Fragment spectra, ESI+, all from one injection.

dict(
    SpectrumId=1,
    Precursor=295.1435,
    peakList=[(82.0655, 55, "C5H8N+"), (91.0571, 50), (97.0646, 93, "C6H9O+"), (109.0753, 49, "C6H9N2+"), (113.0356, 94), (118.0676, 68), (120.0804, 1000, "C8H10N+"), (121.0406, 58), (130.0664, 128), (131.0766, 49), (133.0651, 52, "C9H9O+"), (138.0875, 68), (143.0806, 62, "C6H11N2O2+"), (146.0560, 56), (148.0779, 63), (157.0490, 59), (157.9835, 69), (157.9993, 84), (159.0620, 58), (175.0624, 157, "C10H9NO2+•"), (178.0483, 76), (179.0541, 53), (191.0520, 64), (203.0663, 50), (208.9911, 58), (209.0710, 109, "C13H9N2O+ (C5H10O lost)"), (210.0771, 124, "C13H10N2O+•"), (211.0893, 51), (222.1309, 149), (249.9653, 57), (253.0510, 51), (273.0820, 58), (276.1614, 57), (277.0688, 55), (282.0834, 50), (293.2334, 59)]
)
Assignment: Ion formula probably C18H19N2O2+. Estimated probability 0.56. Observed at 235 s.

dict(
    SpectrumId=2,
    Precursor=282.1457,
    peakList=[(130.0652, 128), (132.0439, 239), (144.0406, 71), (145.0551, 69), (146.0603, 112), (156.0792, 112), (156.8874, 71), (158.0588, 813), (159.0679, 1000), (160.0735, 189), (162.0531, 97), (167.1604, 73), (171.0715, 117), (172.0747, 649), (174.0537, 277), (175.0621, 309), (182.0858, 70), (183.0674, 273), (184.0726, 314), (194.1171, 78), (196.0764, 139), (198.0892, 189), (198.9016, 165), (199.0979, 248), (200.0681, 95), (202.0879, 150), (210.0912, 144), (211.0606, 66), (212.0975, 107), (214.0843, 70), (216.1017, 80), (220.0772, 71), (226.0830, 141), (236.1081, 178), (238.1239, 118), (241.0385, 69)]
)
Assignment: Likely calcium adduct ion: CaC9H26N2O5+. Estimated probability 0.64. Observed at 321 s.

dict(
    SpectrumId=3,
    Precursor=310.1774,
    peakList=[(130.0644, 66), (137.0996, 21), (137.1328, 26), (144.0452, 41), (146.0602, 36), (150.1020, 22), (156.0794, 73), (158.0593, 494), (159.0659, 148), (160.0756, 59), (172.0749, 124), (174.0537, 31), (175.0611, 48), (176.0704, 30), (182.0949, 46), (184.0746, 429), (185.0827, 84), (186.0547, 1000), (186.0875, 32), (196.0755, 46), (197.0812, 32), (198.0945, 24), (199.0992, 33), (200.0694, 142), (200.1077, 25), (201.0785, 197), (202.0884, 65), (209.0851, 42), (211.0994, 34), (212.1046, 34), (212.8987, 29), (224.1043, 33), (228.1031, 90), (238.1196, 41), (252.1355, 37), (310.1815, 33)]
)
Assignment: By mass alone: 156.0794 C11H10N+, 130.0644 C9H8N+. Tentative formulas, best first: C20H24NO2+ (score 0.47, explains 75%). Observed at 375 s.

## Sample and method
Sample origin: Pseudomonas aeruginosa
MS platform: impact
Study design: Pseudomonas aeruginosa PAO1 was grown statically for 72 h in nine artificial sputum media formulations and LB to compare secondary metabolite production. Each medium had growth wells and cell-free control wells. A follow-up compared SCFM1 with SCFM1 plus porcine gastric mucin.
Time: 72 h
Medium: Cordwell artificial sputum medium
Strain: PAO1
Setting: static 24-well plate, 37 C
Porcine gastric mucin % w/v: 1
Data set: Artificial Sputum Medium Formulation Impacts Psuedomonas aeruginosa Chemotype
